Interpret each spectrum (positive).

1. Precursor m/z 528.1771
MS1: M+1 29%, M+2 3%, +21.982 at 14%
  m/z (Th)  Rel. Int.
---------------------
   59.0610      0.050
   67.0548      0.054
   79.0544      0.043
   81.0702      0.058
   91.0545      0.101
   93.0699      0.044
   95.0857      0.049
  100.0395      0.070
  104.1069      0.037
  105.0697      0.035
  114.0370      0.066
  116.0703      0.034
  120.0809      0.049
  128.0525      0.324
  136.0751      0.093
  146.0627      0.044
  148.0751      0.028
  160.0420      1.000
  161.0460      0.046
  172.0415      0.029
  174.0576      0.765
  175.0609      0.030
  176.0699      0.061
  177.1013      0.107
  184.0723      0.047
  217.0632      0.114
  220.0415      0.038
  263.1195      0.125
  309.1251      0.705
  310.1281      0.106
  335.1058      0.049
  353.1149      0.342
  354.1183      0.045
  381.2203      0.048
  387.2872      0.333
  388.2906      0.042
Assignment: C26H30N3O7S+; most likely C26H29N3O7S as [M+H]+. No structure assigned. tR 10.6 min. Collision energy 30.
Peak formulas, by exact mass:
- 353.1149 C16H21N2O5S+
- 309.1251 C15H21N2O3S+
- 184.0723 C7H10N3O3+
- 177.1013 C10H13N2O+
- 176.0699 C10H10NO2+
- 174.0576 C7H12NO2S+
- 160.0420 C6H10NO2S+
- 146.0627 C6H12NOS+
- 136.0751 C8H10NO+
- 128.0525 C6H10NS+
- 120.0809 C8H10N+
- 114.0370 C5H8NS+
- 100.0395 C4H6NO2+
- 95.0857 C7H11+
- 93.0699 C7H9+
- 91.0545 C7H7+
- 81.0702 C6H9+
- 79.0544 C6H7+
- 67.0548 C5H7+
- 59.0610 C2H7N2+
Ranked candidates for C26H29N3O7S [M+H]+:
- CC1(C)SC(C(NC(=O)Cc2ccccc2)C(=O)O)N(C(=O)CNC(=O)Cc2ccccc2)C1C(=O)O 49%
- something else 51%

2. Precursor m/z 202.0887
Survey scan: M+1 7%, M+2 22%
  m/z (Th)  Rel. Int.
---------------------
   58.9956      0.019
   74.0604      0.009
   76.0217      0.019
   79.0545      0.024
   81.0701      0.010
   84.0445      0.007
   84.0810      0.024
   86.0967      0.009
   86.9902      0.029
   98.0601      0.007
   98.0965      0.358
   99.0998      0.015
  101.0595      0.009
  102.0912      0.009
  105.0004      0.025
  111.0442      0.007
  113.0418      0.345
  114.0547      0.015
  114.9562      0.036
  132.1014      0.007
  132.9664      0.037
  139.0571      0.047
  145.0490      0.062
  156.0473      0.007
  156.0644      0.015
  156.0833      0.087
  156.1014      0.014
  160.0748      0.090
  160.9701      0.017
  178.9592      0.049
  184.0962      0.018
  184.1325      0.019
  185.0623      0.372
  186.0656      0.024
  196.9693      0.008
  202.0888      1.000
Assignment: [M+H]+ of C9H15NO2S; best candidate, uncertain: 1-thia-4-azaspiro[4.5]decane-3-carboxylic acid, O=C(O)C1CSC2(CCCCC2)N1. tR 8.5 min. Collision energy 30.
Peak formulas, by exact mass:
- 202.0888 C9H16NO2S+ (precursor)
- 185.0623 C9H13O2S+
- 156.0833 C8H14NS+
- 139.0571 C8H11S+
- 114.0547 C5H8NO2+
- 113.0418 C6H9S+
- 105.0004 C3H5O2S+
- 98.0965 C6H12N+
- 86.9902 C3H3OS+
- 84.0810 C5H10N+
- 79.0545 C6H7+
- 76.0217 C2H6NS+
- 58.9956 C2H3S+
Ranked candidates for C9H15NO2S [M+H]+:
- 1-thia-4-azaspiro[4.5]decane-3-carboxylic acid, O=C(O)C1CSC2(CCCCC2)N1 52%
- O=C(O)C1CSC2CCCCC2N1 4%
- 2-cyclopentyl-1,3-thiazolidine-4-carboxylic acid, O=C(O)C1CSC(C2CCCC2)N1 3%
- something else 41%

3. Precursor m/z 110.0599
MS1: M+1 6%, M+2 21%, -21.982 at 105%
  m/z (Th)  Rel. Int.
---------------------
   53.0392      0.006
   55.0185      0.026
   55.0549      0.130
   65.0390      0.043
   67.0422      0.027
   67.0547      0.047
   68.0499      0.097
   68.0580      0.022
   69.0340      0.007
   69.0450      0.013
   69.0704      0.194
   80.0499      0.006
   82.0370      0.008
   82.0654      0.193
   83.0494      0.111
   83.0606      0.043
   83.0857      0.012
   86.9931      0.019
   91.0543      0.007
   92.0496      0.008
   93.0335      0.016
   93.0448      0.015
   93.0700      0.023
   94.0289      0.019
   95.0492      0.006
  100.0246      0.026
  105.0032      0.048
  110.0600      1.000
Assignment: C6H8NO+; most likely C6H7NO as [M+H]+. No structure assigned. tR 7.2 min. Collision energy 30.
Peak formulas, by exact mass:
- 110.0600 C6H8NO+ (precursor)
- 94.0289 C5H4NO+
- 93.0335 C6H5O+
- 92.0496 C6H6N+
- 83.0494 C5H7O+
- 82.0654 C5H8N+
- 68.0499 C4H6N+
- 67.0547 C5H7+
- 65.0390 C5H5+
- 55.0549 C4H7+
- 55.0185 C3H3O+

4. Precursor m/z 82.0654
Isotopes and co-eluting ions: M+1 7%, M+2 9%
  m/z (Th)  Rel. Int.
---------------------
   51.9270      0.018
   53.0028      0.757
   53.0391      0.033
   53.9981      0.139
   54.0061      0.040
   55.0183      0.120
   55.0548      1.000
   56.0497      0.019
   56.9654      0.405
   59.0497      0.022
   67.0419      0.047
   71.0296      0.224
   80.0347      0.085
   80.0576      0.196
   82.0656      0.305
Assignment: Neutral losses: HCN to 55.0548. No formula scored well. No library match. tR 8.2 min. Collision energy 30.

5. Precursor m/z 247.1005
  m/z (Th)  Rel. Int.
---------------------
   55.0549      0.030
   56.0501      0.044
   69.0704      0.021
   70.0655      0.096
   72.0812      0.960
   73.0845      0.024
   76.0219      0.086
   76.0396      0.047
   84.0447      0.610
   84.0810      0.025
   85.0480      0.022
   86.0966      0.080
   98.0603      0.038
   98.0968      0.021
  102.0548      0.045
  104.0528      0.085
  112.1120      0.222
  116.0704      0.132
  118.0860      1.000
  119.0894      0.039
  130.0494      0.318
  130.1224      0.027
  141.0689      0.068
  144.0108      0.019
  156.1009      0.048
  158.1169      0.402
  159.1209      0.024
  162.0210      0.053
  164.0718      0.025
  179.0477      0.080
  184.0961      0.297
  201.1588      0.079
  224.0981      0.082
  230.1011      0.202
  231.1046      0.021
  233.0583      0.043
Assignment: No formula scored well. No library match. The spectrum may be mixed. tR 8.1 min. Collision energy 30.

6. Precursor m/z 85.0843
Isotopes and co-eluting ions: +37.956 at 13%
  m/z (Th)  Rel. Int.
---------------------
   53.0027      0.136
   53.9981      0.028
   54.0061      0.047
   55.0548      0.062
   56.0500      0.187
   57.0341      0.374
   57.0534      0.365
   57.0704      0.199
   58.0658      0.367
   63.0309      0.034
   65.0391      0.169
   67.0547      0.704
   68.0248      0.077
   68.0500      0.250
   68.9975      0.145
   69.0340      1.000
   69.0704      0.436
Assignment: Neutral losses: C2H4 to 57.0534. No formula scored well. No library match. tR 10.5 min. Collision energy 30.

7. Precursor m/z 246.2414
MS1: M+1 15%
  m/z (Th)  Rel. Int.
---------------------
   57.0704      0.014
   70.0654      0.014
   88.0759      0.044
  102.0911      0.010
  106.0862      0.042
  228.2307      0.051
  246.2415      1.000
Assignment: Composition C14H32NO2+; not identified further. tR 9.7 min. Collision energy 30.
Peak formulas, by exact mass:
- 246.2415 C14H32NO2+ (precursor)
- 57.0704 C4H9+

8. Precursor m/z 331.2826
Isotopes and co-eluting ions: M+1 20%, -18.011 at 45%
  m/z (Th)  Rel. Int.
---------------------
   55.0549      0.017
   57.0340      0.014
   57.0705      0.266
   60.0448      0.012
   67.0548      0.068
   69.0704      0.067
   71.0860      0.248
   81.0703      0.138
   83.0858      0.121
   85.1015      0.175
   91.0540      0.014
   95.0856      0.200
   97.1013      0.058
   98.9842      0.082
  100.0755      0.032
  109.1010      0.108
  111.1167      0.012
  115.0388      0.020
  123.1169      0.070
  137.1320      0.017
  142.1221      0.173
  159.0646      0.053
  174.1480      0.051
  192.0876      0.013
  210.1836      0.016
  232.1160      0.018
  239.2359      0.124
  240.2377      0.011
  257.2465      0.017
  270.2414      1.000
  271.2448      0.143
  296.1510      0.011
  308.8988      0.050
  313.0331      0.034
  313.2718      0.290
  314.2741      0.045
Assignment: Composition C19H39O4+; not identified further. tR 10.0 min. Collision energy 30.

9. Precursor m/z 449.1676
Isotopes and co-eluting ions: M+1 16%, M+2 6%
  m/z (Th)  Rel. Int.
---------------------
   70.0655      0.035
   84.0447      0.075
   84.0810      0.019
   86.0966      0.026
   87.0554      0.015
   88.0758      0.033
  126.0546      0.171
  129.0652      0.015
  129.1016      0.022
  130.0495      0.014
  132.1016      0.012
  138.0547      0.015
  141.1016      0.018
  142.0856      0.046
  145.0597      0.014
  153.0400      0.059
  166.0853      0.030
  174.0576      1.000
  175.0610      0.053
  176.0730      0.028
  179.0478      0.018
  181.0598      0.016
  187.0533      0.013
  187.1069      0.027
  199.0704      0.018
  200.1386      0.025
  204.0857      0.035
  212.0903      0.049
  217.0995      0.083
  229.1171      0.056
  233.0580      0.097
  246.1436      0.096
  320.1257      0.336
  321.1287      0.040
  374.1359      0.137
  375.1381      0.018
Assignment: Neutral losses: C5H7NO3 to 320.1257. By mass alone: 126.0546 C6H8NO2+, 84.0447 C4H6NO+. No formula scored well. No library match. tR 8.1 min. Collision energy 30.

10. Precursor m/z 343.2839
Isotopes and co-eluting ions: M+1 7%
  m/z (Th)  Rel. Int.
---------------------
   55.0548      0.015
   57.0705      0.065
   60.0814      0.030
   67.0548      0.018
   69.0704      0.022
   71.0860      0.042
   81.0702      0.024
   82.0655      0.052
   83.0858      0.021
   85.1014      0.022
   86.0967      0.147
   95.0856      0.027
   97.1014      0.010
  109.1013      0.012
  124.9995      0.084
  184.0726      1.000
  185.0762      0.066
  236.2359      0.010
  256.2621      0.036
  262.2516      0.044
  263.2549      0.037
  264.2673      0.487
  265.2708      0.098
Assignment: By mass alone: 86.0967 C5H12N+, 82.0655 C5H8N+. No formula scored well. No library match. tR 11.1 min. Collision energy 30.

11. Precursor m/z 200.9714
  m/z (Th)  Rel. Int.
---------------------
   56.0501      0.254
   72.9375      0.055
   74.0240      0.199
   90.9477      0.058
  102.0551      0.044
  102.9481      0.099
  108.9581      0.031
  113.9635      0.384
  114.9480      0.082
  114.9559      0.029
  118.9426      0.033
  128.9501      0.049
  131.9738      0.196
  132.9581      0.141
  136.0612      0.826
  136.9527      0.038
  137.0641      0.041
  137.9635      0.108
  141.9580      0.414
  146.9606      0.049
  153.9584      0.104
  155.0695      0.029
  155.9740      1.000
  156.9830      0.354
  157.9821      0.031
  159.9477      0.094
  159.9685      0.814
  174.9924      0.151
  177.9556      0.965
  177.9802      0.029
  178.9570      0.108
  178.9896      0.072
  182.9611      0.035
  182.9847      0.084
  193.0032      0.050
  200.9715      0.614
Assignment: Reads as inorganic or metal-containing ion. The spectrum may be mixed. tR 6.5 min. Collision energy 30.

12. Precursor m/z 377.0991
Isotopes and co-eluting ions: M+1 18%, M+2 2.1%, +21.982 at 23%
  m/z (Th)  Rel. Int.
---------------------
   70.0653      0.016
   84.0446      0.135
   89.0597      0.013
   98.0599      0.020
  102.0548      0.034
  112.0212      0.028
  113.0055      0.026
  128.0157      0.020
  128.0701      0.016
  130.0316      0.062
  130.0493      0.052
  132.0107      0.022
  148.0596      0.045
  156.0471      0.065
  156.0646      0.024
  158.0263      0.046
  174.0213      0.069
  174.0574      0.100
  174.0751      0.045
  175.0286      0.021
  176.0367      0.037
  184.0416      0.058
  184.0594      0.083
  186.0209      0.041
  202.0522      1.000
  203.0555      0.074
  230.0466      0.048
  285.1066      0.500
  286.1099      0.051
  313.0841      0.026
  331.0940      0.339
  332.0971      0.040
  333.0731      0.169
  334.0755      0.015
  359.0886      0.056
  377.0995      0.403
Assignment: Neutral losses: CH2O2 to 331.0940. By mass alone: 130.0493 C5H8NO3+, 84.0446 C4H6NO+. No formula scored well. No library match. tR 8.7 min. Collision energy 30.

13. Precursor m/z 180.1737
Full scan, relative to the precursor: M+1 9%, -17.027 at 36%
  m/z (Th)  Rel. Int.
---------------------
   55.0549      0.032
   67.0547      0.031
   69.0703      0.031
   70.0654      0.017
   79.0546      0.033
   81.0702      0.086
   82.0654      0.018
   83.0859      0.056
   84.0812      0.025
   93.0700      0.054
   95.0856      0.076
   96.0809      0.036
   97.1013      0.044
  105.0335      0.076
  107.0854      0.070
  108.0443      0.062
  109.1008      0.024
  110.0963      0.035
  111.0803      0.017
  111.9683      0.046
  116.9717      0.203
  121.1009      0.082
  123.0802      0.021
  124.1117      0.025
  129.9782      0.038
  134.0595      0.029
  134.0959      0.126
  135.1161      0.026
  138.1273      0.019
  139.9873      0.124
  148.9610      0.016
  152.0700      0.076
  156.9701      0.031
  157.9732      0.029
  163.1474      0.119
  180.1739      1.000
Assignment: Composition C12H22N+; not identified further. May be an in-source fragment. tR 10.4 min. Collision energy 30.
Peak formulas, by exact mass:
- 180.1739 C12H22N+ (precursor)
- 163.1474 C12H19+
- 138.1273 C9H16N+
- 135.1161 C10H15+
- 124.1117 C8H14N+
- 121.1009 C9H13+
- 110.0963 C7H12N+
- 109.1008 C8H13+
- 107.0854 C8H11+
- 97.1013 C7H13+
- 96.0809 C6H10N+
- 95.0856 C7H11+
- 93.0700 C7H9+
- 84.0812 C5H10N+
- 83.0859 C6H11+
- 82.0654 C5H8N+
- 81.0702 C6H9+
- 79.0546 C6H7+
- 70.0654 C4H8N+
- 69.0703 C5H9+
- 67.0547 C5H7+
- 55.0549 C4H7+

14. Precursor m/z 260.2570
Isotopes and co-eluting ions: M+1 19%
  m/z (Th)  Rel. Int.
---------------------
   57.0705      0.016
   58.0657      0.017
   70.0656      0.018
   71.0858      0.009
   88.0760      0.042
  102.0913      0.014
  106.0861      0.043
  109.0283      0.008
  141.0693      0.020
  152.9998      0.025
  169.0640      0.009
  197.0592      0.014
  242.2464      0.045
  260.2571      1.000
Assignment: Composition C15H34NO2+; not identified further. tR 10.0 min. Collision energy 30.
Peak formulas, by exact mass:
- 260.2571 C15H34NO2+ (precursor)
- 71.0858 C5H11+
- 57.0705 C4H9+

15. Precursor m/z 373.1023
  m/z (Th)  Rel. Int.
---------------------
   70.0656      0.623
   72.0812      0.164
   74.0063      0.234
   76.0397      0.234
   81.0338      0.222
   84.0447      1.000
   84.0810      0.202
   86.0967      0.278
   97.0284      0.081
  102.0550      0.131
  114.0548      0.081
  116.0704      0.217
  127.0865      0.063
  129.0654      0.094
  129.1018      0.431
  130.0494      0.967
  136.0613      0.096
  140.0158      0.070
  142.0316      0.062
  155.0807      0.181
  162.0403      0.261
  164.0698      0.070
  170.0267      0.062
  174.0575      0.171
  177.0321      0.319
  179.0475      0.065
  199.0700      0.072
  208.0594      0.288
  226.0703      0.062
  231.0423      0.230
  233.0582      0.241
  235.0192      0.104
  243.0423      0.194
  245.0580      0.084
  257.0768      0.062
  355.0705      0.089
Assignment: Reads as multiply charged ion. This ion alone may not settle the call. The spectrum may be mixed. tR 8.1 min. Collision energy 30.

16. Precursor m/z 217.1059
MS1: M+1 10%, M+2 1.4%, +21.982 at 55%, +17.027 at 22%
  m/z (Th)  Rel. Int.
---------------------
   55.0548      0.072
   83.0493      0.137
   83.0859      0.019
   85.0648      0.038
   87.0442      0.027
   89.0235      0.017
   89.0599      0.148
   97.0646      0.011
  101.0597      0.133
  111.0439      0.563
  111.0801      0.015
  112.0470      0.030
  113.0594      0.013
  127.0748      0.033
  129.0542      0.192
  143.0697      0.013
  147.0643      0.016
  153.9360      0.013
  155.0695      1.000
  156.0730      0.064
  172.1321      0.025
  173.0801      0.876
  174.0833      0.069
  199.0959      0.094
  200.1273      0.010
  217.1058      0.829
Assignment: [M+H]+ of C10H16O5; best candidate, uncertain: Lactone G (AA-DEG), O=C1CCCCC(=O)OCCOCCO1. tR 9.7 min. Collision energy 30.
Peak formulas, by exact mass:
- 217.1058 C10H17O5+ (precursor)
- 199.0959 C10H15O4+
- 173.0801 C8H13O4+
- 155.0695 C8H11O3+
- 129.0542 C6H9O3+
- 111.0439 C6H7O2+
- 101.0597 C5H9O2+
- 89.0599 C4H9O2+
- 83.0493 C5H7O+
- 55.0548 C4H7+
Ranked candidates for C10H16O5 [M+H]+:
- Lactone G (AA-DEG), O=C1CCCCC(=O)OCCOCCO1 63%
- something else 37%

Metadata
Species: Homo sapiens
Sample: treatment: nicotinamide 10 mM for 6 h, then pyruvate deprivation; method: positive mode, HSS T3 reversed phase; time: 72 h pyruvate deprivation; material: colorectal cancer cells; strain: RKO; genotype: SIRT3 knockdown (shSIRT3)
Data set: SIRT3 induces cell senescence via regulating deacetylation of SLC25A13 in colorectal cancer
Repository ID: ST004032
